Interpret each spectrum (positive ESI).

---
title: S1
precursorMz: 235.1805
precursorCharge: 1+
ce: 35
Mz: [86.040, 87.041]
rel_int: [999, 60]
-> Ion formula probably C14H23N2O+. Some main peaks are unassigned, so the spectrum may be mixed. Retention time: 1521 s.

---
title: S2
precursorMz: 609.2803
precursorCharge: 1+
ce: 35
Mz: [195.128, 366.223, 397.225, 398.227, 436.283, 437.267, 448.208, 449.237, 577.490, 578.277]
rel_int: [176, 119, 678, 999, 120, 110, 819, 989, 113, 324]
assignment: [null, "C27H28N+", null, null, "C28H38NO3+", null, null, null, null, null]
-> Ion formula probably C33H41N2O9+. This scan alone may not settle the call. Retention time: 1517 s.

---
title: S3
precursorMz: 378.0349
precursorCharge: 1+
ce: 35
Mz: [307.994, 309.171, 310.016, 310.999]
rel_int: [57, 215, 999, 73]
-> Likely inorganic or metal-containing ion. This scan alone may not settle the call. Retention time: 1516 s.

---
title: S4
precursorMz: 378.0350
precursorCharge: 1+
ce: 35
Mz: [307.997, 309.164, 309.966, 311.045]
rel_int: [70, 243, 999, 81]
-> Likely inorganic or metal-containing ion. This scan alone may not settle the call. Retention time: 1522 s.

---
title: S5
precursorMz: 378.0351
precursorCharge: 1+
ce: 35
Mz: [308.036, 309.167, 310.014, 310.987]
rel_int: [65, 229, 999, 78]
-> Likely inorganic or metal-containing ion. This scan alone may not settle the call. Retention time: 1520 s.

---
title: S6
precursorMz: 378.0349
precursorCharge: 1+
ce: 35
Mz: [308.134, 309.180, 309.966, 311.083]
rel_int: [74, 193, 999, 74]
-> Likely inorganic or metal-containing ion. This scan alone may not settle the call. Retention time: 1518 s.

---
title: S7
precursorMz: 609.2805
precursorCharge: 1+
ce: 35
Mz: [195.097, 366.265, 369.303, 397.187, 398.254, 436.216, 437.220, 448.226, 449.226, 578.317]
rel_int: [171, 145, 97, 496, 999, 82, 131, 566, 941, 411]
assignment: ["C6H15N2O5+", null, null, "C20H29O8+", null, "C26H30NO5+", null, "C31H30NO2+", null, null]
-> Ion formula probably C33H41N2O9+. This scan alone may not settle the call. Retention time: 1523 s.

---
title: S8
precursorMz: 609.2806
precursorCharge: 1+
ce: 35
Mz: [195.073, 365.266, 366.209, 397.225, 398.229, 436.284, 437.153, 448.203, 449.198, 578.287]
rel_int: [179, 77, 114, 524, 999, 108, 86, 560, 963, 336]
assignment: [null, null, null, null, null, "C28H38NO3+", "C20H25N2O9+", null, "C27H29O6+", null]
-> [M+H]+ of C33H40N2O9; best candidate, uncertain: Reserpine, COC(=O)C1C2CC3c4[nH]c5cc(OC)ccc5c4CCN3CC2CC(OC(=O)c2cc(OC)c(OC)c(OC)c2)C1OC. This scan alone may not settle the call. Retention time: 1521 s.
Ranked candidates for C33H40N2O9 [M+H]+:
Reserpine, COC(=O)C1C2CC3c4[nH]c5cc(OC)ccc5c4CCN3CC2CC(OC(=O)c2cc(OC)c(OC)c(OC)c2)C1OC, p=0.58
Methoserpidine, COC(=O)C1C2CC3c4[nH]c5ccc(OC)cc5c4CCN3CC2CC(OC(=O)c2cc(OC)c(OC)c(OC)c2)C1OC, p=0.10
none of these, p=0.32

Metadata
Listed for the study as a whole: Jatropha curcas, blank sample
Acquired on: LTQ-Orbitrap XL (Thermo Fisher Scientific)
Run details: isolate: KDRI2022_SE15_JC0004; tissue: fruit; organism: Jatropha curcas; dev stage: stage 4
Dataset: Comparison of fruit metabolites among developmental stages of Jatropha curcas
